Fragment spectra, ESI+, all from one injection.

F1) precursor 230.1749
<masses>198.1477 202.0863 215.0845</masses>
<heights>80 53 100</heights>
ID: The ion is C12H24NO3+. This scan alone may not settle the call. Retention time: 6.5 min.

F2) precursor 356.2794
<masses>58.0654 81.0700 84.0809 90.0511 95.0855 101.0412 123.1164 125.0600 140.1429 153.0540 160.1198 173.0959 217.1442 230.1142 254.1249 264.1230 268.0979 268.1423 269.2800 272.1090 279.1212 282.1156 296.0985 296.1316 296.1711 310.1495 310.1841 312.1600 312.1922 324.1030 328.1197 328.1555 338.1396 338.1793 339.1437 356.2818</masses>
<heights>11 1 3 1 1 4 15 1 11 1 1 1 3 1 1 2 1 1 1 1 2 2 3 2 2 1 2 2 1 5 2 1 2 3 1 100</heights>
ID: Small ions: 153.0540 C8H9O3+, 140.1429 C9H18N+, 123.1164 C9H15+, 95.0855 C7H11+, 84.0809 C5H10N+, 81.0700 C6H9+. Possible markers: 84.0809 (lysine or pipecolate immonium). Retention time: 6.5 min.

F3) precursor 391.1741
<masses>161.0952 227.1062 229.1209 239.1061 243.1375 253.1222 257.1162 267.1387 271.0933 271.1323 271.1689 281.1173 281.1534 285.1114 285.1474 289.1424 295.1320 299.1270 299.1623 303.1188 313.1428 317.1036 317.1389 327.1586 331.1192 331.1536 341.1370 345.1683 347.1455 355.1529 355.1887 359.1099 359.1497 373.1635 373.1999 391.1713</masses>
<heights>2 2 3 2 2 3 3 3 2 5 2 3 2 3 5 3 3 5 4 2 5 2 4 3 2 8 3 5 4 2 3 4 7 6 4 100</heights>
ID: Neutral losses: H2O to 373.1635, 2 H2O to 355.1529, CH2O2 to 345.1683, C6H10O5 to 229.1209. Small ions: 161.0952 C11H13O+. Retention time: 6.6 min.

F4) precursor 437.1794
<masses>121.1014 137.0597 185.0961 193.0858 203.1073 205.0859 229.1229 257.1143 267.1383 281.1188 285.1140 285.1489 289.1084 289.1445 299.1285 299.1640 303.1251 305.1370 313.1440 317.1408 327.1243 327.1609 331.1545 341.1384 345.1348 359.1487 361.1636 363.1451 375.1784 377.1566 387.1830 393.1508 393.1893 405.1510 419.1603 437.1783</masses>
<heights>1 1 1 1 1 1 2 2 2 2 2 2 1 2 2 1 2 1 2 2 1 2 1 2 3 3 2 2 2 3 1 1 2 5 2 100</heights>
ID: Best ion formula, uncertain: C22H29O9+. Retention time: 6.6 min.

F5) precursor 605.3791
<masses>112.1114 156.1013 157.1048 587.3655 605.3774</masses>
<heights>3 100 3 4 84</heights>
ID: Best ion formula, uncertain: C33H53N2O8+. Retention time: 6.7 min.
Annotated peaks: 156.1013 = C8H14NO2+ | 587.3655 = C33H51N2O7+ | 605.3774 = C33H53N2O8+ (precursor)

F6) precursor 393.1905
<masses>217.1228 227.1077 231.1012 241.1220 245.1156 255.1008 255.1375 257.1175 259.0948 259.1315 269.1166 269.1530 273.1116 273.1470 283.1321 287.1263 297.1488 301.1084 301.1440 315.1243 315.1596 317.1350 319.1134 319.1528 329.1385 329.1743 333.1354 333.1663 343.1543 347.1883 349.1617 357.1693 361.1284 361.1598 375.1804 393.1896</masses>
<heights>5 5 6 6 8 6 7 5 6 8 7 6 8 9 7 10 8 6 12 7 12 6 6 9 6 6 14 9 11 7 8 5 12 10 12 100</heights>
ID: Likely formula C21H28O7 ([M+H]+, ion C21H29O7+). Retention time: 6.8 min.

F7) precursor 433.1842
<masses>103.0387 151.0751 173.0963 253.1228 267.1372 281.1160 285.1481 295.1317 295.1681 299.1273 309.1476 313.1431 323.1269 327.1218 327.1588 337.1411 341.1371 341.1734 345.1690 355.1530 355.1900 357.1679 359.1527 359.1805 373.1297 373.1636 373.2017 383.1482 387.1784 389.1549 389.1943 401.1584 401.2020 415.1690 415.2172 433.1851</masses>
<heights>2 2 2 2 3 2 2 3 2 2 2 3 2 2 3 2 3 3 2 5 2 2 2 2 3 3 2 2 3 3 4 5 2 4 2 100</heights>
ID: Likely formula C23H28O8 ([M+H]+, ion C23H29O8+). Retention time: 6.8 min.
Annotated peaks: 103.0387 = C4H7O3+ | 151.0751 = C9H11O2+ | 173.0963 = C12H13O+ | 267.1372 = C18H19O2+ | 281.1160 = C18H17O3+ | 285.1481 = C18H21O3+ | 295.1317 = C19H19O3+ | 295.1681 = C20H23O2+ | 299.1273 = C18H19O4+ | 309.1476 = C20H21O3+ | 313.1431 = C19H21O4+ | 323.1269 = C20H19O4+ | 327.1218 = C19H19O5+ | 327.1588 = C20H23O4+ | 341.1371 = C20H21O5+ | 341.1734 = C21H25O4+ | 345.1690 = C20H25O5+ | 355.1530 = C21H23O5+ | 355.1900 = C22H27O4+ | 357.1679 = C21H25O5+ | 373.1636 = C21H25O6+ | 383.1482 = C22H23O6+ | 387.1784 = C22H27O6+ | 389.1943 = C22H29O6+ | 401.1584 = C22H25O7+ | 433.1851 = C23H29O8+ (precursor)

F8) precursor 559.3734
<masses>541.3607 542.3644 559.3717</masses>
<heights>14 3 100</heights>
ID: Best ion formula, uncertain: C32H51N2O6+. Retention time: 6.8 min.
Annotated peaks: 541.3607 = C32H49N2O5+ | 559.3717 = C32H51N2O6+ (precursor)
Structure candidates for C32H50N2O6 [M+H]+, most likely first: CC1CC(C)CC(C)C(O)C(C#N)=CC=CCC(C2CCCC2C(=O)N2CCOCC2)OC(=O)CC(O)C(C)C1, p=12% | CC1(C)CC(C(CC(=O)O)NC(=O)CON=C2C=C3CCC4C(CCC5(C)C4CCC5(C)O)C3(C)CC2)CCO1, p=4% | none of these, p=84%

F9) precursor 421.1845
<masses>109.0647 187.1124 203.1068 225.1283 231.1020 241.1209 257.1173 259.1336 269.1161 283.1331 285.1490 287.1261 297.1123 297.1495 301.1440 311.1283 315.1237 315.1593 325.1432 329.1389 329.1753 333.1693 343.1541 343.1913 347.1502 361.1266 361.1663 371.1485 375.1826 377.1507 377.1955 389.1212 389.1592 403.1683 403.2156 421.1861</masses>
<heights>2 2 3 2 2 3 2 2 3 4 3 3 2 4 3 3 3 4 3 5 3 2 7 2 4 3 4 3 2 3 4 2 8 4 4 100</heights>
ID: Likely formula C22H28O8 ([M+H]+, ion C22H29O8+). Retention time: 6.8 min.

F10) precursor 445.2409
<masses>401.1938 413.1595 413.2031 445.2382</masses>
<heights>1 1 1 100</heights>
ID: The ion is C20H38NaO9+. Another ion of the same compound would help confirm this. Retention time: 6.9 min.

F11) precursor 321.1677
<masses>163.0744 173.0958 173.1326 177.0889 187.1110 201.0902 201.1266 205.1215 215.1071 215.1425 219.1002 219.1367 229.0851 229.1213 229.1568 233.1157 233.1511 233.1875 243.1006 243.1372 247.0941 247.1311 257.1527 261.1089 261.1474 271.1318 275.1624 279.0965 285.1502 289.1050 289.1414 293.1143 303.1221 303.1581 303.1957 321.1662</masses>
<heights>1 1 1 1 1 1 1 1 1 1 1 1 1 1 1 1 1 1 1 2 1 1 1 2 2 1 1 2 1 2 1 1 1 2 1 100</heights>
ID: Best ion formula, uncertain: C16H26NaO5+. This scan alone may not settle the call. Retention time: 6.9 min.
Annotated peaks: 163.0744 = C10H11O2+ | 173.0958 = C12H13O+ | 173.1326 = C13H17+ | 177.0889 = C9H14NaO2+ | 187.1110 = C13H15O+ | 201.0902 = C13H13O2+ | 201.1266 = C14H17O+ | 205.1215 = C13H17O2+ | 215.1425 = C15H19O+ | 219.1002 = C13H15O3+ | 219.1367 = C14H19O2+ | 229.1213 = C15H17O2+ | 233.1157 = C14H17O3+ | 233.1511 = C13H22NaO2+ | 233.1875 = C14H26NaO+ | 243.1372 = C16H19O2+ | 247.0941 = C12H16NaO4+ | 247.1311 = C15H19O3+ | 261.1089 = C13H18NaO4+ | 261.1474 = C16H21O3+ | 321.1662 = C16H26NaO5+ (precursor)

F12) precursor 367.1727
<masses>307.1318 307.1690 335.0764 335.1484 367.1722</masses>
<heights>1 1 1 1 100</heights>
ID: Best ion formula, uncertain: C17H28NaO7+. Another ion of the same compound would help confirm this. Retention time: 6.9 min.

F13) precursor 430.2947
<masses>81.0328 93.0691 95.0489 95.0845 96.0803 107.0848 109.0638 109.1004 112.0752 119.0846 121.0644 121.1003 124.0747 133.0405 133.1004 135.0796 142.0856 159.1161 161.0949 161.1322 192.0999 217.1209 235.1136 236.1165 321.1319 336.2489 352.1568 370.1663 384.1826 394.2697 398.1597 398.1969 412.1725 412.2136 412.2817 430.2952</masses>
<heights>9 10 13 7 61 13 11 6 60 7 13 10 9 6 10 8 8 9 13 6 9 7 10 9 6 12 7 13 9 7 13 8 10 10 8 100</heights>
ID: Best ion formula, uncertain: C26H40NO4+. Retention time: 7.0 min.
Annotated peaks: 81.0328 = C5H5O+ | 93.0691 = C7H9+ | 95.0489 = C6H7O+ | 95.0845 = C7H11+ | 96.0803 = C6H10N+ | 107.0848 = C8H11+ | 109.0638 = C7H9O+ | 109.1004 = C8H13+ | 112.0752 = C6H10NO+ | 119.0846 = C9H11+ | 121.0644 = C8H9O+ | 121.1003 = C9H13+ | 124.0747 = C7H10NO+ | 133.1004 = C10H13+ | 135.0796 = C9H11O+ | 142.0856 = C7H12NO2+ | 159.1161 = C12H15+ | 161.0949 = C11H13O+ | 161.1322 = C12H17+ | 217.1209 = C14H17O2+ | 430.2952 = C26H40NO4+ (precursor)

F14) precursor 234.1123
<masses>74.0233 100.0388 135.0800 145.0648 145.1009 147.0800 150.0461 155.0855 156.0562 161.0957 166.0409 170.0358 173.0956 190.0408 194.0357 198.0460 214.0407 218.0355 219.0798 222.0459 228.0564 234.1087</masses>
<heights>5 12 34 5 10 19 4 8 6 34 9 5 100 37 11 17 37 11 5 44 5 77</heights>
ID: Likely formula C13H15NO3 ([M+H]+, ion C13H16NO3+). Likely class: Phenol ethers. Retention time: 7.0 min.
Annotated peaks: 74.0233 = C2H4NO2+ | 100.0388 = C4H6NO2+ | 135.0800 = C9H11O+ | 145.0648 = C10H9O+ | 145.1009 = C11H13+ | 147.0800 = C10H11O+ | 155.0855 = C12H11+ | 161.0957 = C11H13O+ | 173.0956 = C12H13O+

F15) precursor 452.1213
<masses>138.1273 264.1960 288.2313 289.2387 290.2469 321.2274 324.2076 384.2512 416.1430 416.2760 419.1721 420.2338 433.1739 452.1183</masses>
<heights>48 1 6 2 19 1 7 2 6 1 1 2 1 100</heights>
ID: Neutral losses: HCl to 416.1430. Small ions: 138.1273 C9H16N+. Retention time: 7.0 min.

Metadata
Source given for the study: environmental samples
Acquired on: LTQ Orbitrap Elite
Extract: PPL solid-phase extraction
Setting: surf zone
Material: seawater or river water
Method: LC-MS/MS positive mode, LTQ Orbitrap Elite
Site: Border Field
Latitude and longitude as deposited: 32.54 N, 117.13 W
Study: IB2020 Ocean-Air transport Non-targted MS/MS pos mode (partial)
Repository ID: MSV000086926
